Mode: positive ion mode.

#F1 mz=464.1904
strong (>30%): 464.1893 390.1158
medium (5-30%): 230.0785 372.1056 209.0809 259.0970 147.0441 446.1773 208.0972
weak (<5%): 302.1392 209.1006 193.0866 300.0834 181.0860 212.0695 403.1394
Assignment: No formula scored well. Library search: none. RT = 281 s

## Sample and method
Sample origin: Pachystachys lutea
Mass spectrometer: Orbitrap Fusion
Setting: botanical garden, adult live plants
Material: leaf
Title: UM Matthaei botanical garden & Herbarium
